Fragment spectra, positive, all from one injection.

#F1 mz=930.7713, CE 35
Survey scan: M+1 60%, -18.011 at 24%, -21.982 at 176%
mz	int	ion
95.0849	22	C7H11+
97.1006	8	C7H13+
105.0693	6	C8H9+
107.0848	11	C8H11+
109.1004	15	C8H13+
119.0849	7	C9H11+
121.1008	10	C9H13+
123.1161	8	C9H15+
133.1006	8	C10H13+
135.1161	8	C10H15+
149.1319	6	C11H17+
161.1311	7	C12H17+
259.2051	6	C18H27O+
275.1985	13	C18H27O2+
277.2149	32	C18H29O2+
293.2098	43	C18H29O3+
339.2881	18	C21H39O3+
350.3089	6
367.1282	6
491.3718	9	C30H51O5+
533.5738	6
543.9462	6
588.6935	6
595.4703	9
597.4829	7	C39H65O4+
599.5000	14	C39H67O4+
601.5165	51	C39H69O4+
603.5323	45	C39H71O4+
613.4805	80	C39H65O5+
615.4957	50	C39H67O5+
617.5106	17	C39H69O5+
631.4907	100	C39H67O6+
771.6116	13	C48H83O7+ (loss of C9H21NO)
877.7247	48	C57H97O6+ (loss of 2 H2O + NH3)
879.7386	14
895.7349	19	C57H99O7+ (loss of H2O + NH3)
Result: Ion formula probably C57H104NO8+. RT 97 s.

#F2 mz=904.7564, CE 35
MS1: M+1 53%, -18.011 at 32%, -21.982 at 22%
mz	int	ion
93.0692	14	C7H9+
95.0848	21	C7H11+
107.0848	11	C8H11+
109.1004	15	C8H13+
121.1003	16	C9H13+
135.1159	14	C10H15+
149.1317	7	C11H17+
243.2091	7	C18H27+
261.2198	14	C18H29O+
265.2510	7	C18H33O+
275.1987	12	C18H27O2+
277.2148	29	C18H29O2+
293.2097	41	C18H29O3+
339.2881	8	C21H39O3+
465.3555	7	C28H49O5+
491.3705	7	C30H51O5+
505.3878	7
573.4850	20	C37H65O4+
575.5003	100	C37H67O4+
577.5157	39	C37H69O4+
587.4640	62	C37H63O5+
589.4792	33	C37H65O5+
591.4938	10	C37H67O5+
597.4840	7
599.4996	10	C39H67O4+
601.5155	7	C39H69O4+
605.4745	26	C37H65O6+
605.5367	9
613.4791	42
615.4956	44	C39H67O5+
617.5103	8	C39H69O5+
631.4902	44	C39H67O6+
745.5941	21	C46H81O7+ (loss of C9H21NO)
851.7065	37	C55H95O6+ (loss of 2 H2O + NH3)
853.7219	9
869.7202	16	C55H97O7+ (loss of H2O + NH3)
Result: Ion formula probably C55H102NO8+. RT 97 s.

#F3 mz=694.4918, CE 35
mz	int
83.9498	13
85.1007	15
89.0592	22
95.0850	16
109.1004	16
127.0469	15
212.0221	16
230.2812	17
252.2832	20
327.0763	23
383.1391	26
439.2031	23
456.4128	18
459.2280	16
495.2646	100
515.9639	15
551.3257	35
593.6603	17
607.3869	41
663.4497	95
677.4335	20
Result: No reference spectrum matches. No confident formula. Mass differences fit CH5N to 663.4497. RT 97 s.

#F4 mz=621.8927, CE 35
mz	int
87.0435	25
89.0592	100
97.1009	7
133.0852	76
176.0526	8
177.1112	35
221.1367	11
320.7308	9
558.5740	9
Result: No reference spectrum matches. No confident formula. The spectrum may be mixed. RT 92 s.

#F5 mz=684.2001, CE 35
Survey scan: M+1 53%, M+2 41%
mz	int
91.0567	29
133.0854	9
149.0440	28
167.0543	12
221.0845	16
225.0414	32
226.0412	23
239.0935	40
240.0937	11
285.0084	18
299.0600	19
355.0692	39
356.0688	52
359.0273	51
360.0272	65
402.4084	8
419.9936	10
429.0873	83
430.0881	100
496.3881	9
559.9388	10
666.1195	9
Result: Likely siloxane background ion. Confidence 0.95. RT 96 s.

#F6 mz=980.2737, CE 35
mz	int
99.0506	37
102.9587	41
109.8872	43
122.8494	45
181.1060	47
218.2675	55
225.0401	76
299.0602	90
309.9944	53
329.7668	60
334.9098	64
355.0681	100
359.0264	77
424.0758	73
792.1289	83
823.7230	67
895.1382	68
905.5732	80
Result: Likely siloxane background ion. This scan alone may not settle the call. Confidence 0.93. RT 96 s.

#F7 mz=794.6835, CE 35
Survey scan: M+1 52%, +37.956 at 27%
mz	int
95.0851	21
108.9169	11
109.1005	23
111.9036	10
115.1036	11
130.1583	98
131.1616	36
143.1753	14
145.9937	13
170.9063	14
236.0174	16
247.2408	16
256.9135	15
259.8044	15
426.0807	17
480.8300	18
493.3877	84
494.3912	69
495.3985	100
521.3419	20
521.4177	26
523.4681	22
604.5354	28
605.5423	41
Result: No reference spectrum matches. No confident formula. RT 94 s.

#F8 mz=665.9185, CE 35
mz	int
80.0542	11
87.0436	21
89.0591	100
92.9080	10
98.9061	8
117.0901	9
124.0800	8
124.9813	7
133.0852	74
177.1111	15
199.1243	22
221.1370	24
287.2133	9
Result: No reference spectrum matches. No confident formula. The spectrum may be mixed. RT 91 s.

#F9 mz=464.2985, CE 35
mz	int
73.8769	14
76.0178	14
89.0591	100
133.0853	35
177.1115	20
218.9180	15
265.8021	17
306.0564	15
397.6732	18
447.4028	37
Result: The ion is C26H42NO6+. This scan alone may not settle the call. Confidence 0.90. RT 91 s.

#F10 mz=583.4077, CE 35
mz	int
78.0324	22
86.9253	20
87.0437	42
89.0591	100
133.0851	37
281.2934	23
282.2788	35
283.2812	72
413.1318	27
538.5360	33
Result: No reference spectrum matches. No confident formula. The spectrum may be mixed. RT 91 s.

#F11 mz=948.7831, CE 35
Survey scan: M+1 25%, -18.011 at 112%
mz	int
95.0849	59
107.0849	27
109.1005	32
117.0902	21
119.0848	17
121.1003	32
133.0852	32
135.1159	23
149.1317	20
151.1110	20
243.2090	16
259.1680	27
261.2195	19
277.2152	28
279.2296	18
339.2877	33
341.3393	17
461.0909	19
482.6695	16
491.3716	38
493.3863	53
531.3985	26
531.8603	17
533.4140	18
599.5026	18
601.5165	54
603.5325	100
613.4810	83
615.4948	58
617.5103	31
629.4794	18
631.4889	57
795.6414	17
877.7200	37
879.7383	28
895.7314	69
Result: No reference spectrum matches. No confident formula. RT 97 s.

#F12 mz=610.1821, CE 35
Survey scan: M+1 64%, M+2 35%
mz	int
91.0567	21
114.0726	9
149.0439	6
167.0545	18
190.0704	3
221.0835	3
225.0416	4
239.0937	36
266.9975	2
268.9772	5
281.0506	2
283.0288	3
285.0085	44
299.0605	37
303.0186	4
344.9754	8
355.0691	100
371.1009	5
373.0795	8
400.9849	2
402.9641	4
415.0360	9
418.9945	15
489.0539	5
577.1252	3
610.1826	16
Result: Likely siloxane background ion. Confidence 0.95. RT 96 s.

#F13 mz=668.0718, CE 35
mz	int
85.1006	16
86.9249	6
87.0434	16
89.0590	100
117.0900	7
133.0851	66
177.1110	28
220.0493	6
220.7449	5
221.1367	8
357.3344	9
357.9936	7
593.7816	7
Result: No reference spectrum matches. No confident formula. RT 90 s.

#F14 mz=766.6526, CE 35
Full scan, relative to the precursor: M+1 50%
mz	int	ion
85.1007	2
93.0693	2
95.0850	11	C7H11+
97.1007	4	C7H13+
107.0850	3
109.1006	30	C8H13+
111.1162	2
121.1005	5	C9H13+
123.1162	4	C9H15+
135.1161	4	C10H15+
155.1058	5	C9H15O2+
173.1164	9	C9H17O3+
239.2358	3
265.2511	6	C18H33O+
339.2883	3
465.3543	4
467.3383	3
467.3709	79	C28H51O5+
467.4071	4	C29H55O4+
493.3530	3
493.3866	100	C30H53O5+
493.4220	5	C31H57O4+
495.3991	3
495.4376	2
521.4531	6	C33H61O4+
549.4838	7	C35H65O4+
575.4990	2
577.5156	60	C37H69O4+ (loss of C9H19NO3)
731.5809	2
766.6541	3	C46H88NO7+ (precursor)
Result: Ion formula probably C46H88NO7+. RT 97 s.

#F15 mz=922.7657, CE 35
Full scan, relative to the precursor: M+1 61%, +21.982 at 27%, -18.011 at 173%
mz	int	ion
95.0849	43	C7H11+
107.0849	21	C8H11+
109.1005	29	C8H13+
119.0848	14	C9H11+
121.1004	27	C9H13+
135.1161	18	C10H15+
263.2361	12	C18H31O+
275.1993	22	C18H27O2+
277.2144	20	C18H29O2+
313.2724	27	C19H37O3+
339.2887	21
465.3553	13	C28H49O5+
467.3719	30	C28H51O5+
491.3709	26	C30H51O5+
493.3866	39	C30H53O5+
505.3878	13	C34H51NO2+•
507.4060	18	C34H53NO2+•
531.4013	28
533.4172	12	C33H57O5+
573.4827	14
575.4998	61	C37H67O4+
577.5161	100	C37H69O4+
587.4630	16
589.4792	34	C37H65O5+
591.4959	24	C37H67O5+
601.5151	17	C39H69O4+
605.4744	28	C37H65O6+
613.4801	34
615.4972	40
631.4910	41
745.5982	14
747.6093	17	C46H83O7+ (loss of C9H21NO2)
851.7056	18	C55H95O6+ (loss of H9NO3)
853.7237	39
869.7180	30	C55H97O7+ (loss of 2 H2O + NH3)
922.7541	59
Result: Ion formula probably C55H104NO9+. RT 97 s.

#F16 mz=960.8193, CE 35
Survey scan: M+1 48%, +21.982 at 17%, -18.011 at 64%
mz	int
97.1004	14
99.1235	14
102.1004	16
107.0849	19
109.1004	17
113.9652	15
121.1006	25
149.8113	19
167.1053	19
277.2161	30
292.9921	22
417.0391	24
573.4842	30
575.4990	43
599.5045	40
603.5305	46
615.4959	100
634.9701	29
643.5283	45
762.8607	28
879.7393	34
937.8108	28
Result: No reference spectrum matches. No confident formula. RT 98 s.

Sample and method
Organism or sample type: Homo sapiens
Instrument: Obitrap ID-X Tribrid
Decomposition stage: Fresh
Method: HILIC, positive ESI, metabolomics
Material: tibial bone
Clinical group: deceased body donor
Time: 2-10 days (fresh, pre-placement)
Dataset: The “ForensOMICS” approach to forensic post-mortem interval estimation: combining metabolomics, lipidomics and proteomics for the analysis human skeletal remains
